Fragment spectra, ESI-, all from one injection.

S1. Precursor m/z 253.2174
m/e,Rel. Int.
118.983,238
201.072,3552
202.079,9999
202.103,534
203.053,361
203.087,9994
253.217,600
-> Likely formula C16H30O2 ([M-H]-, ion C16H29O2-). Much of the strong signal is not assigned to this ion. The spectrum may be mixed. tR 207 s. Energy setting: 40.

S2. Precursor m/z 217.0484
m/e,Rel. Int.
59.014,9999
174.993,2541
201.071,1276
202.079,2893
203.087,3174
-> [M+Cl]- of C6H14O6; a weak lead is Mannitol, OCC(O)C(O)C(O)C(O)CO or something close to it. The spectrum may be mixed. tR 203 s. Energy setting: 40.
Fragment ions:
59.014 C2H3O2-
Possible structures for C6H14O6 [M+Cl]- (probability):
Mannitol, OCC(O)C(O)C(O)C(O)CO: 0.22
none of these: 0.78

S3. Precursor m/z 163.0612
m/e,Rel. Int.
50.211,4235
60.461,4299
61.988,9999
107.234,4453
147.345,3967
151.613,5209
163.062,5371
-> Ion formula C6H11O5-; adduct and structure open. This ion alone may not settle the call. Much of the strong signal is not assigned to this ion. The spectrum may be mixed. tR 203 s. Energy setting: 40.

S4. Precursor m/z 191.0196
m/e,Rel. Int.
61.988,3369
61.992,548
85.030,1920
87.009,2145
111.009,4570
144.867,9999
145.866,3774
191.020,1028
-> Ion formula C6H7O7-; adduct and structure open. Much of the strong signal is not assigned to this ion. The spectrum may be mixed. tR 210 s. Energy setting: 30.

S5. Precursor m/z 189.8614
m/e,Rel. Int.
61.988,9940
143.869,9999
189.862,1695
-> Likely inorganic or metal-containing ion. tR 210 s. Energy setting: 40.

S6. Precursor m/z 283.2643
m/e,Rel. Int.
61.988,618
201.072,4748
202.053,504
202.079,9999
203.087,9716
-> Ion formula C18H35O2-; adduct and structure open. Much of the strong signal is not assigned to this ion. tR 199 s. Energy setting: 40.

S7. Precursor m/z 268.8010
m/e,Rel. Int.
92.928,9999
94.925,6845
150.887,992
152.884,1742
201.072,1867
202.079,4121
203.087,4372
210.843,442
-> Likely inorganic or metal-containing ion. tR 210 s. Energy setting: 40.

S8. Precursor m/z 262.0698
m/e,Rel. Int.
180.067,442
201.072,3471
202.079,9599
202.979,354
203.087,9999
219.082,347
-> Candidate ion formulas, none certain: C17H12NS- (81% of fragment height). tR 199 s. Energy setting: 40.

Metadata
Mass spectrometer: Thermo Orbitrap Exploris 120
Method: QC scan range m/z 150-400
Run type: pooled QC
Sample: material: Colon; chromatography: HILIC; Atlantis Premier BEH Z-HILIC Column (2.1 × 100 mm, 1.7 μm)
Study: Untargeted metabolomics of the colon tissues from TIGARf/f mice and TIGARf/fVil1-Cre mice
